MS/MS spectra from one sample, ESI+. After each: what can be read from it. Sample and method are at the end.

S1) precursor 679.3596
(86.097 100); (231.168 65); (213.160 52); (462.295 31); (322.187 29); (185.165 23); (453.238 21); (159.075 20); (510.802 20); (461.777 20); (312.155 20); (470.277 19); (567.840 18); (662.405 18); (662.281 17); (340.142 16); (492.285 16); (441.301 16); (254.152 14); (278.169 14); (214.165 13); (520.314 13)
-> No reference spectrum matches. Formula: undetermined. Low-mass fragments fit 86.097 C5H12N+. RT = 3.3 min

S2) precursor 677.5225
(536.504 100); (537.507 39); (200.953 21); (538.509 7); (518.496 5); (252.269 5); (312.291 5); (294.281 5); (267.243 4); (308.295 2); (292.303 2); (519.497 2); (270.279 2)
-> Reads as inorganic or metal-containing ion. RT = 6.9 min

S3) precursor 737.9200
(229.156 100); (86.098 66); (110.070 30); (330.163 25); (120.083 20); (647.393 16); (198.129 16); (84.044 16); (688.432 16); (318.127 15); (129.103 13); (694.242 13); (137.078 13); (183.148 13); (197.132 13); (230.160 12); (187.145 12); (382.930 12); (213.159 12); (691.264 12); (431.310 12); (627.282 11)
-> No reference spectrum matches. Formula: undetermined. Low-mass fragments fit 129.103 C6H13N2O+, 84.044 C4H6NO+. RT = 3.3 min

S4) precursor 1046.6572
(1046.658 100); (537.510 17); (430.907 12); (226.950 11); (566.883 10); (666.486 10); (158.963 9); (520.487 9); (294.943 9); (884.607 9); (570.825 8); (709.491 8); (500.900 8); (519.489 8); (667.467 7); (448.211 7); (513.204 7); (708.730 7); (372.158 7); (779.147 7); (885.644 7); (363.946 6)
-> Tentative composition C52H97NNaO18+. This ion alone may not settle the call. RT = 6.8 min

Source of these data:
Organism or sample type: Prevotella melaninogenica
MS platform: maXis
Preparation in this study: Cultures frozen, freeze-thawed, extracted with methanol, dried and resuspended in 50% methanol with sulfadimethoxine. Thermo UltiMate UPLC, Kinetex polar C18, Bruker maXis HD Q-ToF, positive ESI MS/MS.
Strain: Prevotella melaninogenica D18
Extract: methanol
Time: 72 h anaerobic incubation
Method: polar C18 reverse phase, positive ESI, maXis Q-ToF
Medium: fecal culture medium with bile salts
Material: bacterial culture
Data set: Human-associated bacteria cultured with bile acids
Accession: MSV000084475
